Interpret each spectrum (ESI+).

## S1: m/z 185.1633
peak(84.0811, 100) <C5H10N+ (C5H11NO lost)>
peak(185.1659, 93) <precursor>
peak(126.0907, 84) <C7H12NO+ (C3H9N lost)>
peak(102.0101, 27)
peak(108.0786, 20)
peak(167.1128, 17)
peak(58.0677, 16)
peak(101.0061, 16)
peak(84.0054, 15)
peak(125.0583, 11)
peak(125.0710, 11)
peak(116.0743, 10)
peak(102.0607, 10)
peak(143.1303, 8)
peak(102.9643, 7)
peak(101.0728, 6)
peak(101.1040, 6)
peak(58.0752, 5)
peak(125.0220, 4)
Call: Best ion formula, uncertain: C10H21N2O+. The call may need more than this one scan. Retention time: 0.1 min.

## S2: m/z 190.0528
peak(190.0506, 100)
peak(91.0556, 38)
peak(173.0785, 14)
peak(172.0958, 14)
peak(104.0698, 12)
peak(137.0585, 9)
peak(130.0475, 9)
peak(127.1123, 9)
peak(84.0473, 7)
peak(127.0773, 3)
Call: Low-mass fragments fit 104.0698 C4H10NO2+. Retention time: 0.3 min.

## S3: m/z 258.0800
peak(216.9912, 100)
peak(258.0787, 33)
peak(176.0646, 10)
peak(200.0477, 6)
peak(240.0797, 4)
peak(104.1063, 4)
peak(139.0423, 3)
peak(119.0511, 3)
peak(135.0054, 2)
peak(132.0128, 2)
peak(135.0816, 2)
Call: Best ion formula, uncertain: C11H16NO4S+. A better scan would help confirm this. Much of the strong signal is not assigned to this ion. Retention time: 0.3 min.

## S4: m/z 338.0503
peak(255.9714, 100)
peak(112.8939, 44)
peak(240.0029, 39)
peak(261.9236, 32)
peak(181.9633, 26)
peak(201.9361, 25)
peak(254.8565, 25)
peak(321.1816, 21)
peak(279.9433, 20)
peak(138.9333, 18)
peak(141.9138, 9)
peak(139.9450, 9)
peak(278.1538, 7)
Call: Reads as inorganic or metal-containing ion. Retention time: 0.4 min.

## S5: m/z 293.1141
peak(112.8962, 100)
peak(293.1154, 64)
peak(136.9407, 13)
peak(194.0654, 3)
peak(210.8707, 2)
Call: Best ion formula, uncertain: C14H22KO4+. Another ion of the same compound would help confirm this. Much of the strong signal is not assigned to this ion. Retention time: 0.4 min.

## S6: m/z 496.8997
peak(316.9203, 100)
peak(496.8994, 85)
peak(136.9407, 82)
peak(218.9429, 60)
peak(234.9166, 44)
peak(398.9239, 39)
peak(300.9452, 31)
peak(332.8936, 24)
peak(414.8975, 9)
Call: Reads as inorganic or metal-containing ion. Retention time: 0.4 min.

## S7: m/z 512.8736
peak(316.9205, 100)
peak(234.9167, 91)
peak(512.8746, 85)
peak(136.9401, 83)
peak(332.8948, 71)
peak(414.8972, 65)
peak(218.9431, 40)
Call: Reads as inorganic or metal-containing ion. Retention time: 0.4 min.

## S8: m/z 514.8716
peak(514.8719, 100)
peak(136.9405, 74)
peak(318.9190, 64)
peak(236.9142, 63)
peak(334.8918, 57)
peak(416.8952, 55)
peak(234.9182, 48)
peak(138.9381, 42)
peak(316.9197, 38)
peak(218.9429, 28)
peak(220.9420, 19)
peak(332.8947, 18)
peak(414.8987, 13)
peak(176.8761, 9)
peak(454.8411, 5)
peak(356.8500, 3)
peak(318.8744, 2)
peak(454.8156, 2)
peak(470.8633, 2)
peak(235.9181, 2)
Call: Reads as inorganic or metal-containing ion. Retention time: 0.4 min.

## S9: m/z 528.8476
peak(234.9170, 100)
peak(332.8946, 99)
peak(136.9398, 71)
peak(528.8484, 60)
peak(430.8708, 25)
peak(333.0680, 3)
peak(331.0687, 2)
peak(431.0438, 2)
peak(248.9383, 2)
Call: Reads as inorganic or metal-containing ion. Retention time: 0.4 min.

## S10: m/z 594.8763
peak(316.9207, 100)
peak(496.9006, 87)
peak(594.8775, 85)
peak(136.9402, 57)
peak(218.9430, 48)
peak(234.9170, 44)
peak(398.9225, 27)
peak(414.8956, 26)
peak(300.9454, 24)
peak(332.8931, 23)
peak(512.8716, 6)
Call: Reads as inorganic or metal-containing ion. Retention time: 0.4 min.

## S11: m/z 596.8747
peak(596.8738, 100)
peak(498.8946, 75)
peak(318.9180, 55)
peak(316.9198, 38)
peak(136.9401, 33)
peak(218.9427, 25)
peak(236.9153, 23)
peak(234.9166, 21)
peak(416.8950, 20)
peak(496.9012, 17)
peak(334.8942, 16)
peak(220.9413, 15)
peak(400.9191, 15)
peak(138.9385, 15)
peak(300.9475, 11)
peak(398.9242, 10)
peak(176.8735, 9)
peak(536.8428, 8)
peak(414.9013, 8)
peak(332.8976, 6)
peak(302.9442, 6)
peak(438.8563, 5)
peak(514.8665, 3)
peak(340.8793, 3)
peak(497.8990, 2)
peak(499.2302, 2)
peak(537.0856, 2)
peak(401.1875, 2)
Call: Reads as inorganic or metal-containing ion. Retention time: 0.4 min.

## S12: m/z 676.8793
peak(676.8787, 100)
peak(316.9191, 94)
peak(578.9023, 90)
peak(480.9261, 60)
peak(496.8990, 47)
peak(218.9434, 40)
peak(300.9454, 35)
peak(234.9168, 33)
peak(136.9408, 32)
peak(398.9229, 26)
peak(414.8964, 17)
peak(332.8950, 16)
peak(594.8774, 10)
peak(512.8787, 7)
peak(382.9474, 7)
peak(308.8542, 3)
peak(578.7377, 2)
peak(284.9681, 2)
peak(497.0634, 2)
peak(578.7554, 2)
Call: Reads as inorganic or metal-containing ion. Retention time: 0.4 min.

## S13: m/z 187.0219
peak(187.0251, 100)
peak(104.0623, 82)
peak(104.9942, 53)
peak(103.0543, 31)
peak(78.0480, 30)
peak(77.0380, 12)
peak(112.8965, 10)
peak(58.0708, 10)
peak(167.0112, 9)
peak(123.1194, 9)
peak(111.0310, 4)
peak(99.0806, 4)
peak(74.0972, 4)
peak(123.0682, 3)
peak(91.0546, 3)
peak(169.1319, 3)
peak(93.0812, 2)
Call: Unassigned. Retention time: 0.4 min.

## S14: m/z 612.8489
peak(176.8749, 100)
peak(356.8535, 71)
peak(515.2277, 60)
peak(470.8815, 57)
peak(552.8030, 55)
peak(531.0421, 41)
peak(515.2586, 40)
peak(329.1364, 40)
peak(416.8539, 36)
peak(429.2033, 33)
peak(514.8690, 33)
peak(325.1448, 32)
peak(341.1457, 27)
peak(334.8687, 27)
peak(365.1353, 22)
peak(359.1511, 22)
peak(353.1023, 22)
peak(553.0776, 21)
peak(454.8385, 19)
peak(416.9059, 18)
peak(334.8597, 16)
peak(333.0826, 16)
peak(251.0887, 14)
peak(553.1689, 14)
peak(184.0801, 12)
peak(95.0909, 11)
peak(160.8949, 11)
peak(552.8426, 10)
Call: Reads as inorganic or metal-containing ion. A better scan would help confirm this. Retention time: 0.5 min.

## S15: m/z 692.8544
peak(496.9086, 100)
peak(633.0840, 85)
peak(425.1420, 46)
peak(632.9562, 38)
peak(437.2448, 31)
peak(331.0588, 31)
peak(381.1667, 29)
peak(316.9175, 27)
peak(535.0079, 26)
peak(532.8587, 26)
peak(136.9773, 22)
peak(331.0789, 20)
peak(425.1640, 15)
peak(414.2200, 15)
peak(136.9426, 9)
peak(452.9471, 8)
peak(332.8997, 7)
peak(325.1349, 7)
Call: Reads as inorganic or metal-containing ion. A better scan would help confirm this. Retention time: 0.5 min.

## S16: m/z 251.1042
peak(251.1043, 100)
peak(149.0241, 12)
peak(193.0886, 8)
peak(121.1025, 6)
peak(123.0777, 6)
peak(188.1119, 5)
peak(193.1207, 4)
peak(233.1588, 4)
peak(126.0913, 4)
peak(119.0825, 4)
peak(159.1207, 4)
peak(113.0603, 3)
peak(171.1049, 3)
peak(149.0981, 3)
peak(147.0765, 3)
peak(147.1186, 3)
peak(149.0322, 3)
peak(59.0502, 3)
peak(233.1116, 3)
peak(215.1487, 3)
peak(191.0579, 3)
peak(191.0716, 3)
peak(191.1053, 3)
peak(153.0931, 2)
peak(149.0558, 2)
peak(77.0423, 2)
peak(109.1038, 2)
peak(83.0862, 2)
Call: Low-mass fragments fit 147.0765 C5H11N2O3+, 113.0603 C6H9O2+, 83.0862 C6H11+, 59.0502 C3H7O+. Retention time: 0.5 min.

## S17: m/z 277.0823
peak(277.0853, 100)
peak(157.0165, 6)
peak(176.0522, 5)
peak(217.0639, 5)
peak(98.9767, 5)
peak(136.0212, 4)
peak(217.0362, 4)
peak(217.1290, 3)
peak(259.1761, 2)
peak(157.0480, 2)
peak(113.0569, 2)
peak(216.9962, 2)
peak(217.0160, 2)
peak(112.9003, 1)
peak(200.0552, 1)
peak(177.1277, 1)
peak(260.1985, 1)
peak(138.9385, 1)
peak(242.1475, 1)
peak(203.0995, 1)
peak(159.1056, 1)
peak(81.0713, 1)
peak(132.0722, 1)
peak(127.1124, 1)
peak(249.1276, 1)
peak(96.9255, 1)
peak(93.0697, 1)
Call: Low-mass fragments fit 127.1124 C8H15O+, 93.0697 C7H9+. Retention time: 0.5 min.

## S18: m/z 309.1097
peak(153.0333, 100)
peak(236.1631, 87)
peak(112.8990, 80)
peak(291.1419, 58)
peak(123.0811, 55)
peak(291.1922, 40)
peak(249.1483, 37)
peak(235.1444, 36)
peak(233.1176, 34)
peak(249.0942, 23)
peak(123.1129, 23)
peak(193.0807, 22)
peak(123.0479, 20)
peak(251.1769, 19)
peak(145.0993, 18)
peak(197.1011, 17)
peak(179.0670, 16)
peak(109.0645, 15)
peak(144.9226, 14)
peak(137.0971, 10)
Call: Low-mass fragments fit 137.0971 C9H13O+, 123.0811 C8H11O+. Retention time: 0.5 min.

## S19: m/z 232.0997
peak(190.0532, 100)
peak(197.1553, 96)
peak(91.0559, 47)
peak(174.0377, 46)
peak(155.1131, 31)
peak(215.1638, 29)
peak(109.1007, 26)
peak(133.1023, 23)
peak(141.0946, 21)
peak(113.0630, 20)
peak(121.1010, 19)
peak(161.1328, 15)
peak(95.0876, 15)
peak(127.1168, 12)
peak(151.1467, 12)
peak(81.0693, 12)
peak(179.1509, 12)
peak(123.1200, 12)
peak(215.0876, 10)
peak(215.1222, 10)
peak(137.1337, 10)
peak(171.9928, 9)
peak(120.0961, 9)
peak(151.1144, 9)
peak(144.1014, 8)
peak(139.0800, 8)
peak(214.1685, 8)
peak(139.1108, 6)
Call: Mass differences fit C3H6 to 190.0532. Low-mass fragments fit 133.1023 C10H13+, 121.1010 C9H13+, 109.1007 C8H13+, 81.0693 C6H9+. Retention time: 0.5 min.

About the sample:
Organism or sample type: Mus musculus
Sample: health: control; enos background: +/+; material: kidney; genotype: db/m
Title: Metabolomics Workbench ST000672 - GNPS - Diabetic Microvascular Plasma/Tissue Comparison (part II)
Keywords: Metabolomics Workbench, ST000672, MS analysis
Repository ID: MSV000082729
